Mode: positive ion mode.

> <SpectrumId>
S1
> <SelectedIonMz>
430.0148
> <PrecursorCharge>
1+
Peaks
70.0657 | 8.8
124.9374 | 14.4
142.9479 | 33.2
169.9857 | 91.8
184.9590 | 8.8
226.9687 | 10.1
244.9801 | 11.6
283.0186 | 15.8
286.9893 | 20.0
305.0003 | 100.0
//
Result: By mass alone: 70.0657 C4H8N+. No formula scored well. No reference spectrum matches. Eluted at 0.4 min.

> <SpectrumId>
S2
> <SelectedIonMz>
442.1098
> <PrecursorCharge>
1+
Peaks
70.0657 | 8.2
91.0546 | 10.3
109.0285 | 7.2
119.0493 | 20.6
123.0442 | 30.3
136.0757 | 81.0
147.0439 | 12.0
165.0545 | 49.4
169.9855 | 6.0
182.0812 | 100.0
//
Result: By mass alone: 91.0546 C7H7+, 70.0657 C4H8N+. Ranked ion formulas (unconfirmed): C15H25NO12P+ (score 0.36, explains 91%); C20H21NNaO9+ (score 0.19, explains 93%); C18H24N3O6S2+ (score 0.11, explains 95%). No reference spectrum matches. Eluted at 0.4 min.

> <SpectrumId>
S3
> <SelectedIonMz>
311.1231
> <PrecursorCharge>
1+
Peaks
70.0657 | 75.5 (C4H8N+)
71.0691 | 18.7
84.0448 | 62.6 (C4H6NO+)
84.0813 | 26.6 (C5H10N+)
123.0440 | 29.0 (C7H7O2+)
136.0757 | 100.0 (C8H10NO+)
142.9480 | 48.0
165.0542 | 36.9 (C9H9O3+)
182.0813 | 60.1 (C9H12NO3+)
214.1259 | 27.3
//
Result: Likely Glutamyltyrosine, NC(CCC(=O)NC(Cc1ccc(O)cc1)C(=O)O)C(=O)O or a close isomer (C14H18N2O6, [M+H]+). (p = 0.89). Eluted at 0.6 min.
Chance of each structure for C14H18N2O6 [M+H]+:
  Glutamyltyrosine, NC(CCC(=O)NC(Cc1ccc(O)cc1)C(=O)O)C(=O)O: 0.43
  alpha-Glutamyl-Tyrosine, NC(CCC(=O)O)C(=O)NC(Cc1ccc(O)cc1)C(=O)O: 0.06
  not listed: 0.51

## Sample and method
Organism: Golden Syrian hamster
Instrument: Q Exactive Plus
Study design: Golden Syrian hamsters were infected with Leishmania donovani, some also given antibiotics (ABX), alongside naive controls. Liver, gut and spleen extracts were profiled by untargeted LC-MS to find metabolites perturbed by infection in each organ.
Material: gut
Treatment: no antibiotics
Health: infected with Leishmania donovani
Method: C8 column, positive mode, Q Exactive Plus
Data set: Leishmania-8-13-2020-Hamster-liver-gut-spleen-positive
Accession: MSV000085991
